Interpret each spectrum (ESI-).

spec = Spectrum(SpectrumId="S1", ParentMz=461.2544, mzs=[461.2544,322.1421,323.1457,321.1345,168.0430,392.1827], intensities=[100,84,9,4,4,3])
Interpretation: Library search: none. Tentative formulas, best first: C26H37O7- (score 0.88, explains 84%). Top candidate: [M-H]- of C26H38O7. CE 27.5.

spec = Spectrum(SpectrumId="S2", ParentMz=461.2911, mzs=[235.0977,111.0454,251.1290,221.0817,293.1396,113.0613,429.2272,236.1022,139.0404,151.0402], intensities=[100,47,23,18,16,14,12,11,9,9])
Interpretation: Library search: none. Tentative formulas, best first: C27H41O6- (score 0.81, explains 77%). Top candidate: [M-H]- of C27H42O6. Under C27H41O6-: fragment formulas: 293.1396 C16H21O5-, 251.1290 C14H19O4-, 235.0977 C13H15O4-, 221.0817 C12H13O4-, 151.0402 C8H7O3-, 139.0404 C7H7O3-, 113.0613 C6H9O2-, 111.0454 C6H7O2-. CE 27.5.

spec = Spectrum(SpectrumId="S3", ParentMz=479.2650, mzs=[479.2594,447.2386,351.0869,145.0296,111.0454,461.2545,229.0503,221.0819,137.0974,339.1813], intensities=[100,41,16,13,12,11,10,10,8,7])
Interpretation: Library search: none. No formula scored well. Neutral losses: H2O to 461.2545, CH4O to 447.2386. Low-mass fragments fit 137.0974 C9H13O-, 111.0454 C6H7O2-. CE 27.5.

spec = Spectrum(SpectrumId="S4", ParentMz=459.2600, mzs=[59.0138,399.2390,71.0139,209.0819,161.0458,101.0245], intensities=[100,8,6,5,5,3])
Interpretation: Likely formula C23H40O9 ([M-H]-, ion C23H39O9-). CE 27.5.
Peaks:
399.2390 C21H35O7- (C2H4O2 lost)
209.0819 C11H13O4-
161.0458 C6H9O5-
71.0139 C3H3O2-
59.0138 C2H3O2-

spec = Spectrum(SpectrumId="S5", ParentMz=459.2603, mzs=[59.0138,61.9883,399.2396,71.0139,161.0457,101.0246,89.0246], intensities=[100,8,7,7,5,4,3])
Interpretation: Likely formula C23H40O9 ([M-H]-, ion C23H39O9-). CE 27.5.
Peaks:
399.2396 C21H35O7- (C2H4O2 lost)
161.0457 C6H9O5-
101.0246 C4H5O3-
71.0139 C3H3O2-
59.0138 C2H3O2-

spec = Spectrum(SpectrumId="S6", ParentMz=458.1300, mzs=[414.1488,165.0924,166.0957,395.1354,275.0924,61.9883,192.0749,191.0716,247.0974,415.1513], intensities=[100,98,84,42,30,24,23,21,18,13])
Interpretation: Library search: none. No formula scored well. CE 27.5.

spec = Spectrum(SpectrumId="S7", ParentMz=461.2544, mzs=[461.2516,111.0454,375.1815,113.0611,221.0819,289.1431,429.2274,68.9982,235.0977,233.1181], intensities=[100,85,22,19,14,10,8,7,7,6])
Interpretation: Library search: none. No formula scored well. Low-mass fragments fit 113.0611 C6H9O2-, 111.0454 C6H7O2-. CE 27.5.

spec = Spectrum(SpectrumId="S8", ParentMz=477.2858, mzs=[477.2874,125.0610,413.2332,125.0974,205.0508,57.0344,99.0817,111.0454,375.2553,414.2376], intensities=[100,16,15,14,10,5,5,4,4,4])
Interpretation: Ion formula probably C27H41O7-. CE 27.5.
Peaks:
477.2874 C27H41O7- precursor
413.2332 C25H33O5- (C2H8O2 lost)
375.2553 C23H35O4-
205.0508 C11H9O4-
125.0974 C8H13O-
125.0610 C7H9O2-
111.0454 C6H7O2-
99.0817 C6H11O-
57.0344 C3H5O-

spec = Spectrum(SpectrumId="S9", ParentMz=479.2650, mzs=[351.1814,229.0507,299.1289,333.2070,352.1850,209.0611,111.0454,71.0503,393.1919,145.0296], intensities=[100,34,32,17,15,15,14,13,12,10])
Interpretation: Likely formula C26H40O8 ([M-H]-, ion C26H39O8-). CE 27.5.
Peaks:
393.1919 C21H29O7- (C5H10O lost)
351.1814 C19H27O6-
333.2070 C20H29O4-
229.0507 C13H9O4-
209.0611 C14H9O2-
145.0296 C9H5O2-
111.0454 C6H7O2-
71.0503 C4H7O-

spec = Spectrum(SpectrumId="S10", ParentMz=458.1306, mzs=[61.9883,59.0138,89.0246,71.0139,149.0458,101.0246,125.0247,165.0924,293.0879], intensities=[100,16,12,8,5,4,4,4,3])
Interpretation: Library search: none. Tentative formulas, best first: C19H24NO12- (score 0.85, explains 97%). Under C19H24NO12-: assigned ions: 149.0458 C5H9O5-, 125.0247 C6H5O3-, 101.0246 C4H5O3-, 89.0246 C3H5O3-, 71.0139 C3H3O2-, 59.0138 C2H3O2-. CE 27.5.

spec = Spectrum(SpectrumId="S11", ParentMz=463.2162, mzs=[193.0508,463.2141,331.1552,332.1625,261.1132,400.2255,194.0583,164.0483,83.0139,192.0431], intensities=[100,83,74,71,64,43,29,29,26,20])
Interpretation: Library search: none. Tentative formulas, best first: C25H35O6S- (score 0.68, explains 94%). Top candidate: [M-H]- of C25H36O6S. Under C25H35O6S-: peaks explained: 331.1552 C19H23O5-, 261.1132 C15H17O4-, 193.0508 C10H9O4-, 83.0139 C4H3O2-. CE 27.5.

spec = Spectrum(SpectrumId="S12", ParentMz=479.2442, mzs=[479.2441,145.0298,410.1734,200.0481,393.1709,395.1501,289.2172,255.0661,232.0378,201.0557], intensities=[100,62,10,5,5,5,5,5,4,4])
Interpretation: Ion formula probably C29H35O6-. CE 27.5.
Peaks:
479.2441 C29H35O6- precursor
410.1734 C24H26O6-•
395.1501 C23H23O6- (C6H12 lost)
393.1709 C24H25O5- (C5H10O lost)
289.2172 C19H29O2-
255.0661 C15H11O4-
201.0557 C12H9O3-
145.0298 C9H5O2-

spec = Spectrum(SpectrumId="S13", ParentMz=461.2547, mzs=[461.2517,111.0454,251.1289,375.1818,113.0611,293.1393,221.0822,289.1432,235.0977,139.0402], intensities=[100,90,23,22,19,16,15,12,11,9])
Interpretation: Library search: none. Tentative formulas, best first: C26H37O7- (score 0.89, explains 95%). Top candidate: [M-H]- of C26H38O7. Under C26H37O7-: assigned ions: 375.1818 C21H27O6-, 293.1393 C16H21O5-, 251.1289 C14H19O4-, 235.0977 C13H15O4-, 221.0822 C12H13O4-, 139.0402 C7H7O3-, 113.0611 C6H9O2-, 111.0454 C6H7O2-. CE 27.5.

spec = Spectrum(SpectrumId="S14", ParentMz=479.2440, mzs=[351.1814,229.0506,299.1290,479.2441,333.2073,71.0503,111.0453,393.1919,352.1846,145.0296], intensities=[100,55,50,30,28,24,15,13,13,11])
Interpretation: Ion formula probably C29H35O6-. CE 27.5.
Peaks:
479.2441 C29H35O6- precursor
351.1814 C19H27O6-
333.2073 C20H29O4-
299.1290 C18H19O4-
229.0506 C13H9O4-
145.0296 C9H5O2-
111.0453 C6H7O2-
71.0503 C4H7O-

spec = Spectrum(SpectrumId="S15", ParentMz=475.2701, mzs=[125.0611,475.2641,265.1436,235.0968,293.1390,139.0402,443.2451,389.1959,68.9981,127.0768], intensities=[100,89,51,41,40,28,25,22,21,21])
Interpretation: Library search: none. No formula scored well. Neutral losses: CH4O to 443.2451. Low-mass fragments fit 139.0402 C7H7O3-, 127.0768 C7H11O2-, 125.0611 C7H9O2-. CE 27.5.

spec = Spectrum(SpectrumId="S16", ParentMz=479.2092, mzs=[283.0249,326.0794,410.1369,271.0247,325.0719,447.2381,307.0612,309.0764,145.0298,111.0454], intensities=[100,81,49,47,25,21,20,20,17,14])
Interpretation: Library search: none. No formula scored well. Low-mass fragments fit 111.0454 C6H7O2-. CE 27.5.

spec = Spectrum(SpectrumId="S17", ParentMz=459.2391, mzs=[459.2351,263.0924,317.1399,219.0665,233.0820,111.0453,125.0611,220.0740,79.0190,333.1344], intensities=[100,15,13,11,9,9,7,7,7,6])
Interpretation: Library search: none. Tentative formulas, best first: C26H35O7- (score 0.89, explains 93%). Top candidate: [M-H]- of C26H36O7. Under C26H35O7-: main product ions: 333.1344 C18H21O6-, 317.1399 C18H21O5-, 263.0924 C14H15O5-, 233.0820 C13H13O4-, 219.0665 C12H11O4-, 125.0611 C7H9O2-, 111.0453 C6H7O2-, 79.0190 C5H3O-. CE 27.5.

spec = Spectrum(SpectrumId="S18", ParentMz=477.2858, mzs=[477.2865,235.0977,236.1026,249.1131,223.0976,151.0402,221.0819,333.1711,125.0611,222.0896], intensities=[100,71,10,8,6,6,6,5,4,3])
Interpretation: Likely formula C27H42O7 ([M-H]-, ion C27H41O7-). CE 27.5.
Peaks:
477.2865 C27H41O7- precursor
333.1711 C19H25O5-
249.1131 C14H17O4-
235.0977 C13H15O4-
223.0976 C12H15O4-
221.0819 C12H13O4-
151.0402 C8H7O3-
125.0611 C7H9O2-

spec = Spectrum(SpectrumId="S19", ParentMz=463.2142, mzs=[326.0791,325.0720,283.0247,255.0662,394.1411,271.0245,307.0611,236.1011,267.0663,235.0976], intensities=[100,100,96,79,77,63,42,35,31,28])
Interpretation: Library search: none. No formula scored well. CE 27.5.

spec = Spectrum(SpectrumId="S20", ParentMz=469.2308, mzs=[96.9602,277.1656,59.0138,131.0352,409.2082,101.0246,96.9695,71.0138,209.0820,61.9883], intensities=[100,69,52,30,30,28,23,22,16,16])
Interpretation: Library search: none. No formula scored well. Low-mass fragments fit 131.0352 C5H7O4-, 101.0246 C4H5O3-, 71.0138 C3H3O2-, 59.0138 C2H3O2-. CE 27.5.

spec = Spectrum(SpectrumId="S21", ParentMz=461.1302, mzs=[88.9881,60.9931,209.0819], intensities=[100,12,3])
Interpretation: Ion formula probably C19H25O13-. CE 27.5.
Peaks:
88.9881 C2HO4-
60.9931 CHO3-

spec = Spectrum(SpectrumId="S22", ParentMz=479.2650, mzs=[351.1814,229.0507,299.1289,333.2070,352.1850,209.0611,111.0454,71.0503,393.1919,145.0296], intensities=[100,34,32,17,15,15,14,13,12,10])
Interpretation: Likely formula C26H40O8 ([M-H]-, ion C26H39O8-). CE 27.5.
Peaks:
393.1919 C21H29O7- (C5H10O lost)
351.1814 C19H27O6-
333.2070 C20H29O4-
229.0507 C13H9O4-
209.0611 C14H9O2-
145.0296 C9H5O2-
111.0454 C6H7O2-
71.0503 C4H7O-

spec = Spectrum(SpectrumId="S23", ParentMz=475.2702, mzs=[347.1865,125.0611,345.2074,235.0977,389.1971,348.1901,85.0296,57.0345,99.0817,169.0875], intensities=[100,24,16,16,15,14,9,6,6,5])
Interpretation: Ion formula probably C27H39O7-. CE 27.5.
Peaks:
389.1971 C22H29O6- (C5H10O lost)
347.1865 C20H27O5-
345.2074 C21H29O4-
235.0977 C13H15O4-
169.0875 C9H13O3-
125.0611 C7H9O2-
99.0817 C6H11O-
85.0296 C4H5O2-
57.0345 C3H5O-

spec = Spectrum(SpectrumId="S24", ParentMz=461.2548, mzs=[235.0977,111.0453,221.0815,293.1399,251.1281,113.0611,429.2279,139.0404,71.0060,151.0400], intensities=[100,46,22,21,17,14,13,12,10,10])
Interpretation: Ion formula probably C26H37O7-. CE 27.5.
Peaks:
429.2279 C25H33O6- (CH4O lost)
293.1399 C16H21O5-
235.0977 C13H15O4-
221.0815 C12H13O4-
151.0400 C8H7O3-
139.0404 C7H7O3-
113.0611 C6H9O2-
111.0453 C6H7O2-

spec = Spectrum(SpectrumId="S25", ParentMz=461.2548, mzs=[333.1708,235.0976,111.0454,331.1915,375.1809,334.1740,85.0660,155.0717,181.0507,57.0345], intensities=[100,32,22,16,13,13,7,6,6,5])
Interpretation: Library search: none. Tentative formulas, best first: C26H37O7- (score 0.82, explains 87%). Top candidate: [M-H]- of C26H38O7. Under C26H37O7-: fragments: 375.1809 C21H27O6-, 333.1708 C19H25O5-, 331.1915 C20H27O4-, 235.0976 C13H15O4-, 181.0507 C9H9O4-, 155.0717 C8H11O3-, 111.0454 C6H7O2-, 85.0660 C5H9O-, 57.0345 C3H5O-. CE 27.5.

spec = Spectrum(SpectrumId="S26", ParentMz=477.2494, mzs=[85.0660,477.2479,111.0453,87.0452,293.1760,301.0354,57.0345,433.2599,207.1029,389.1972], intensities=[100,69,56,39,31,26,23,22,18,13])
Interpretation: Ion formula probably C26H37O8-. CE 27.5.
Peaks:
477.2479 C26H37O8- precursor
433.2599 C25H37O6- (CO2 lost)
389.1972 C22H29O6- (C4H8O2 lost)
293.1760 C17H25O4-
207.1029 C12H15O3-
111.0453 C6H7O2-
87.0452 C4H7O2-
85.0660 C5H9O-
57.0345 C3H5O-

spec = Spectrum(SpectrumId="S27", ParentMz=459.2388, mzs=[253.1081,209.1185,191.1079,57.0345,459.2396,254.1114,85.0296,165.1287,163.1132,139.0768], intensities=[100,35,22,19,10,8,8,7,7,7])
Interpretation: Likely formula C26H36O7 ([M-H]-, ion C26H35O7-). CE 27.5.
Peaks:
459.2396 C26H35O7- precursor
253.1081 C13H17O5-
209.1185 C12H17O3-
191.1079 C12H15O2-
165.1287 C11H17O-
163.1132 C11H15O-
139.0768 C8H11O2-
85.0296 C4H5O2-
57.0345 C3H5O-

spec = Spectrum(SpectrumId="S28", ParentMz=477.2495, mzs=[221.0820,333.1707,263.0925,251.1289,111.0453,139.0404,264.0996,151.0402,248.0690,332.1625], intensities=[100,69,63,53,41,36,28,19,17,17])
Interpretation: Ion formula probably C26H37O8-. CE 27.5.
Peaks:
333.1707 C19H25O5-
332.1625 C19H24O5-•
264.0996 C14H16O5-•
263.0925 C14H15O5-
251.1289 C14H19O4-
248.0690 C13H12O5-•
221.0820 C12H13O4-
151.0402 C8H7O3-
139.0404 C7H7O3-
111.0453 C6H7O2-

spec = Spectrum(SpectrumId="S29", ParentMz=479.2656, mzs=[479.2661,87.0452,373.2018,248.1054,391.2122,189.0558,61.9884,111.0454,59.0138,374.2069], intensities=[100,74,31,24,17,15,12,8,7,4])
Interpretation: Ion formula probably C26H39O8-. CE 27.5.
Peaks:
479.2661 C26H39O8- precursor
391.2122 C22H31O6- (C4H8O2 lost)
373.2018 C22H29O5-
248.1054 C14H16O4-•
189.0558 C11H9O3-
111.0454 C6H7O2-
87.0452 C4H7O2-
59.0138 C2H3O2-

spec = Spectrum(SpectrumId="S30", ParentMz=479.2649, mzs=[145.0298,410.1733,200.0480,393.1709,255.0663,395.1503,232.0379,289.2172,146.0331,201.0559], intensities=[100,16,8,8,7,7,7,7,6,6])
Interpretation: Ion formula probably C26H39O8-. CE 27.5.
Peaks:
289.2172 C19H29O2-
255.0663 C15H11O4-
201.0559 C12H9O3-
145.0298 C9H5O2-

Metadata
Organism listed for the study: Hypericum longistylum
MS platform: Q Exactive
Data set: Reference metabolome of Hypericum longistylum, several tissues, redundant spectra removed
